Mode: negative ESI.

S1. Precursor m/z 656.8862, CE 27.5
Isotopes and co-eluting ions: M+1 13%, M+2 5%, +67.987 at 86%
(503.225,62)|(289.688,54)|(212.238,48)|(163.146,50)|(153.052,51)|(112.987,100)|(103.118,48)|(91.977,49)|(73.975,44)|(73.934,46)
Reads as inorganic or metal-containing ion. This scan alone may not settle the call. Estimated probability 0.78. Observed at 2211 s.

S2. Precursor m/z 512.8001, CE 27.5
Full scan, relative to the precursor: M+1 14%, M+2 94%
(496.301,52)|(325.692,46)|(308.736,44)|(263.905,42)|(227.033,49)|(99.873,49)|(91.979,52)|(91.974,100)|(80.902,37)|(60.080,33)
Reads as inorganic or metal-containing ion. Estimated probability 0.65. Observed at 2215 s.

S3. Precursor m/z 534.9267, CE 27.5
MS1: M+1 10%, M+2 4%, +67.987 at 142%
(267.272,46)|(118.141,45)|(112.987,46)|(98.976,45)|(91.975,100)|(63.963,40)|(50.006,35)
Reads as inorganic or metal-containing ion. Estimated probability 0.65. Observed at 1681 s.

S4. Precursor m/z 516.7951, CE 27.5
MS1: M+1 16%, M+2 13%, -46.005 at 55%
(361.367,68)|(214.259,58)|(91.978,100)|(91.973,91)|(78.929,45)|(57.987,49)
Reads as inorganic or metal-containing ion. Estimated probability 0.65. Observed at 2217 s.

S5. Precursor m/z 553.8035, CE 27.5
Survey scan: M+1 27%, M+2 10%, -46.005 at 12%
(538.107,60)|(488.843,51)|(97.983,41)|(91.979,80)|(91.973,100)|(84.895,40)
Reads as inorganic or metal-containing ion. Estimated probability 0.65. Observed at 2216 s.

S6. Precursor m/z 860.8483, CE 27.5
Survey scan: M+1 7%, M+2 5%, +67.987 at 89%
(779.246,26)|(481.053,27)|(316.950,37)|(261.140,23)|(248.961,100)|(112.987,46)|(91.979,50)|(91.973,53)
Probably not a sample metabolite as such: salt cluster ion, C13H13O26Na12-. Estimated probability 0.59. Observed at 2015 s.

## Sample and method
Organism or sample type: Mus musculus
MS platform: Thermo Q Exactive Orbitrap
Study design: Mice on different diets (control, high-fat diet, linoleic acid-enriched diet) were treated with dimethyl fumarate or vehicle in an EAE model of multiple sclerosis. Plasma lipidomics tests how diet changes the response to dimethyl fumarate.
Treatment: dimethyl fumarate
Medium: control diet
Material: blood plasma
This injection: chromatography: Reversed phase; Thermo Acclaim C30 (150 x 2.1mm,3um)
Data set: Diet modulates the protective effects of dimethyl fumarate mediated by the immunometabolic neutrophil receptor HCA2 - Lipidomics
